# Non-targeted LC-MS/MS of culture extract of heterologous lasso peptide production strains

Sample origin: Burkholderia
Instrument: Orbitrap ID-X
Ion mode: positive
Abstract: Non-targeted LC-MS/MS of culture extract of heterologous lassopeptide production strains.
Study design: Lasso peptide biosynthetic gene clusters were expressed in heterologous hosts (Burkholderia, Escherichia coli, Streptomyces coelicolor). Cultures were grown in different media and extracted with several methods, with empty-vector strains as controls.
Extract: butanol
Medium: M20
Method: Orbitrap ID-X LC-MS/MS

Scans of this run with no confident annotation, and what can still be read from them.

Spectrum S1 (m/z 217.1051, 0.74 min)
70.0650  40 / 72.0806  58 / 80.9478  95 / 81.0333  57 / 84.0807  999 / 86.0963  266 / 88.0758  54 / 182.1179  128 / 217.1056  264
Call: Fragments with one fitting formula: 88.0758 C4H10NO+, 86.0963 C5H12N+, 84.0807 C5H10N+, 81.0333 C5H5O+, 72.0806 C4H10N+. Often a marker: 86.0963 (leucine or isoleucine immonium), 84.0807 (lysine or pipecolate immonium); isomers are possible.

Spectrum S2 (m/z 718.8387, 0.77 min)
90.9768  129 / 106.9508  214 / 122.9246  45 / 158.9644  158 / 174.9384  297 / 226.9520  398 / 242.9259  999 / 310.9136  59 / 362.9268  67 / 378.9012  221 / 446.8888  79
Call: Reads as salt cluster ion (C10H10O20Na10K+). Confidence 0.83.

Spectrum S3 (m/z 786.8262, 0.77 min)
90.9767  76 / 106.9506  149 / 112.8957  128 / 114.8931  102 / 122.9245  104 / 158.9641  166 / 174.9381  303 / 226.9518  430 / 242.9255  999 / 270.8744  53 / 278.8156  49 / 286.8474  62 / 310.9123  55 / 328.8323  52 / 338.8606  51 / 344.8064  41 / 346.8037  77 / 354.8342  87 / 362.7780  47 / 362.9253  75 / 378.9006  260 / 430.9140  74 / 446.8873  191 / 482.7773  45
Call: Reads as salt cluster ion (C11H7O18F6Na9K+). Confidence 0.91.

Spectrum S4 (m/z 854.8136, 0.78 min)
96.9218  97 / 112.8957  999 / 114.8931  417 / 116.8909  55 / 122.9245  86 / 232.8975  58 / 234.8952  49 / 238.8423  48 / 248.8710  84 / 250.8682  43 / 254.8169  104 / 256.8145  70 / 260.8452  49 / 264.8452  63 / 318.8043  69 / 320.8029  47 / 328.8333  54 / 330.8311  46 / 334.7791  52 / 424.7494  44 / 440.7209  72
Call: Reads as salt cluster ion (C12H12O24Na12K+). This scan alone may not settle the call. Confidence 0.91.

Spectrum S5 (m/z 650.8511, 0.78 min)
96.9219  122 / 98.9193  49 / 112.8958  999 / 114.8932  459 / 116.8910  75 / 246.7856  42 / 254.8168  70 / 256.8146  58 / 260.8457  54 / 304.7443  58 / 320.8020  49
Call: Reads as inorganic or metal-containing ion. Confidence 0.80.

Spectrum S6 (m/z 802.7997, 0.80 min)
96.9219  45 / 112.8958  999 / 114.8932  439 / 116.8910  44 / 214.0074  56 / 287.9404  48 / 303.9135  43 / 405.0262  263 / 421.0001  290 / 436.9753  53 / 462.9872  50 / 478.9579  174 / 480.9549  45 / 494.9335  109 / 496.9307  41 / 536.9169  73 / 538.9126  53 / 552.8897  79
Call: Reads as salt cluster ion (C11H7O18F6Na8K2+). This scan alone may not settle the call. Confidence 0.91.

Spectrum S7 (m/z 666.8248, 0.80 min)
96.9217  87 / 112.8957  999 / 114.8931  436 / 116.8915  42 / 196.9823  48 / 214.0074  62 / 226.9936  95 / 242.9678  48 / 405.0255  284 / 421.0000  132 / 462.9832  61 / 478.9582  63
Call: Reads as inorganic or metal-containing ion. Confidence 0.65.

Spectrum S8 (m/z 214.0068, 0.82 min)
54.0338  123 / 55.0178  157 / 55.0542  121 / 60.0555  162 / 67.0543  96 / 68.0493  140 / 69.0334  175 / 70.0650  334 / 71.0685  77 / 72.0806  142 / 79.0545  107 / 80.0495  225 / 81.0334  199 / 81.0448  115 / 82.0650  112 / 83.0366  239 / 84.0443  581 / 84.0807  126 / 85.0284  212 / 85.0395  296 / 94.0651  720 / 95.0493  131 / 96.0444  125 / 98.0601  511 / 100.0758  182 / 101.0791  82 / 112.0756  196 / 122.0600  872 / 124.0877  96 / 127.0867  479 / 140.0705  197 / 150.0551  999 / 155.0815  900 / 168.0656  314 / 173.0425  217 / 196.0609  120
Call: Unassigned.

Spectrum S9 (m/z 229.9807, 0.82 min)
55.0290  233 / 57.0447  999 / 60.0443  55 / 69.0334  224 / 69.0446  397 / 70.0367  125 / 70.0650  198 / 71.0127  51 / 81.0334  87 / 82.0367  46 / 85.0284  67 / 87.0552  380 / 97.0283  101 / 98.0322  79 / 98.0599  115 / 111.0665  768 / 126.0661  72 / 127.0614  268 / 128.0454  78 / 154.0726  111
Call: Unassigned.

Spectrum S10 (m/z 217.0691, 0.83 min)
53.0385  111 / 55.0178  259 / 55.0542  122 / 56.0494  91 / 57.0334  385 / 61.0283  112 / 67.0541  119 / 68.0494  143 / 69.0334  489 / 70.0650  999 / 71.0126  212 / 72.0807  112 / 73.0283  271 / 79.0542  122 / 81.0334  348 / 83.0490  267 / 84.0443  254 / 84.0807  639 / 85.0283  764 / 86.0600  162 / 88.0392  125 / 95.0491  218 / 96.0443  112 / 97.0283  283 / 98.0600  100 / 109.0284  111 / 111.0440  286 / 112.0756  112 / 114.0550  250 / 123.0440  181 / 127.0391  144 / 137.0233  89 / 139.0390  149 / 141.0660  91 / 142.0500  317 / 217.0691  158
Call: Fragments with one fitting formula: 142.0500 C6H8NO3+, 141.0660 C6H9N2O2+, 139.0390 C7H7O3+, 127.0391 C6H7O3+, 123.0440 C7H7O2+, 114.0550 C5H8NO2+, 112.0756 C6H10NO+, 111.0440 C6H7O2+, 109.0284 C6H5O2+, 98.0600 C5H8NO+, 97.0283 C5H5O2+, 96.0443 C5H6NO+, 95.0491 C6H7O+, 88.0392 C3H6NO2+, 86.0600 C4H8NO+, 85.0283 C4H5O2+, 84.0443 C4H6NO+, 83.0490 C5H7O+, 81.0334 C5H5O+, 79.0542 C6H7+, 73.0283 C3H5O2+, 71.0126 C3H3O2+, 70.0650 C4H8N+, 69.0334 C4H5O+, 68.0494 C4H6N+, 67.0541 C5H7+, 61.0283 C2H5O2+, 57.0334 C3H5O+, 56.0494 C3H6N+, 55.0542 C4H7+, 55.0178 C3H3O+, 53.0385 C4H5+. Often a marker: 84.0443 (glutamate or glutamine fragment), 70.0650 (proline immonium); isomers are possible.

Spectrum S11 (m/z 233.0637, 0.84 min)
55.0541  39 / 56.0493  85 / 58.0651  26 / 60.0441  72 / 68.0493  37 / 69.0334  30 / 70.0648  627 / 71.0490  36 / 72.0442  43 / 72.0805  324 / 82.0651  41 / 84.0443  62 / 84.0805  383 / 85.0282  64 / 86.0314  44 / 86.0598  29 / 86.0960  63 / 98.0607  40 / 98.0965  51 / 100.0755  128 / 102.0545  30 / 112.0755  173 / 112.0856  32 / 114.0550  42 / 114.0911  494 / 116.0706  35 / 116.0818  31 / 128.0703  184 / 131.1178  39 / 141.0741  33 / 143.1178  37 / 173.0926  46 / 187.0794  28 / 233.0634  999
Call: Fragments with one fitting formula: 114.0550 C5H8NO2+, 98.0607 C5H8NO+, 85.0282 C4H5O2+, 84.0443 C4H6NO+, 82.0651 C5H8N+, 72.0442 C3H6NO+, 71.0490 C4H7O+, 70.0648 C4H8N+, 68.0493 C4H6N+, 60.0441 C2H6NO+, 56.0493 C3H6N+, 55.0541 C4H7+. Often a marker: 70.0648 (proline immonium); isomers are possible.

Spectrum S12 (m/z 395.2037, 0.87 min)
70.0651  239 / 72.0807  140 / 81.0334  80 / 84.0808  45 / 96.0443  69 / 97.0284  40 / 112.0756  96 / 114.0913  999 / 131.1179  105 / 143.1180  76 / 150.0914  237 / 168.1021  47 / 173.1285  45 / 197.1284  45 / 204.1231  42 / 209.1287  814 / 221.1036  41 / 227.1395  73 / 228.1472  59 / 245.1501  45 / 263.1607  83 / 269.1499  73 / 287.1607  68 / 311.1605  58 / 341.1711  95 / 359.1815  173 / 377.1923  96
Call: Precursor loses 2 H2O to 359.1815. Tentative formulas, best first: C16H31N2O9+ 0.58. The first would be C16H30N2O9 as [M+H]+. Under C16H31N2O9+: peaks explained: 377.1923 C16H29N2O8+, 359.1815 C16H27N2O7+, 341.1711 C16H25N2O6+, 311.1605 C15H23N2O5+, 287.1607 C13H23N2O5+, 269.1499 C13H21N2O4+, 263.1607 C11H23N2O5+, 245.1501 C11H21N2O4+, 227.1395 C11H19N2O3+, 209.1287 C11H17N2O2+, 204.1231 C9H18NO4+, 197.1284 C10H17N2O2+, 173.1285 C8H17N2O2+, 168.1021 C9H14NO2+, 150.0914 C9H12NO+, 143.1180 C7H15N2O+, 131.1179 C6H15N2O+, 114.0913 C6H12NO+, 112.0756 C6H10NO+, 97.0284 C5H5O2+, 96.0443 C5H6NO+, 84.0808 C5H10N+, 81.0334 C5H5O+, 72.0807 C4H10N+, 70.0651 C4H8N+.

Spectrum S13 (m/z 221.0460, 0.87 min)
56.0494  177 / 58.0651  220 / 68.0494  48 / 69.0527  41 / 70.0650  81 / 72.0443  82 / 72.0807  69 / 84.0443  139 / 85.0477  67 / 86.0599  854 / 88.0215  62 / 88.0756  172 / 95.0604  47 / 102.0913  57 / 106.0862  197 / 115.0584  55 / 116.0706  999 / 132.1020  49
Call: Fragments with one fitting formula: 56.0494 C3H6N+.

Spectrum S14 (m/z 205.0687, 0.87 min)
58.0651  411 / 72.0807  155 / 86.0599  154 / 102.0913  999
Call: Fragments with one fitting formula: 86.0599 C4H8NO+, 58.0651 C3H8N+.

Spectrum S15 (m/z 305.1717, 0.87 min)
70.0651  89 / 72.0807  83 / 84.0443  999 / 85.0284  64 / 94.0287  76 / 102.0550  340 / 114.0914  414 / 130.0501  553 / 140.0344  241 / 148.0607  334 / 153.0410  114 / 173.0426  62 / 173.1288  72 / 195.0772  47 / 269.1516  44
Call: Fragments with one fitting formula: 173.1288 C8H17N2O2+, 130.0501 C5H8NO3+, 114.0914 C6H12NO+, 102.0550 C4H8NO2+, 94.0287 C5H4NO+, 85.0284 C4H5O2+, 84.0443 C4H6NO+, 72.0807 C4H10N+, 70.0651 C4H8N+. Often a marker: 84.0443 (glutamate or glutamine fragment); isomers are possible.

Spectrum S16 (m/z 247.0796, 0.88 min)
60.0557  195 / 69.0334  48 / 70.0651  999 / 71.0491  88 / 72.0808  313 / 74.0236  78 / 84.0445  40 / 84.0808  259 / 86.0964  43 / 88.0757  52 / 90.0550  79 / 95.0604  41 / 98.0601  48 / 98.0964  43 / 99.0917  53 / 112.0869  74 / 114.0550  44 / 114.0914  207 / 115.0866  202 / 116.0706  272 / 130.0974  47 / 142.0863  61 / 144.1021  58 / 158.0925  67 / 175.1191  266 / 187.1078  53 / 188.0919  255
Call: Fragments with one fitting formula: 142.0863 C7H12NO2+, 116.0706 C5H10NO2+, 115.0866 C5H11N2O+, 112.0869 C5H10N3+, 99.0917 C5H11N2+, 90.0550 C3H8NO2+, 88.0757 C4H10NO+, 84.0808 C5H10N+, 74.0236 C2H4NO2+, 72.0808 C4H10N+, 71.0491 C4H7O+, 70.0651 C4H8N+. Often a marker: 84.0808 (lysine or pipecolate immonium), 70.0651 (proline immonium); isomers are possible.
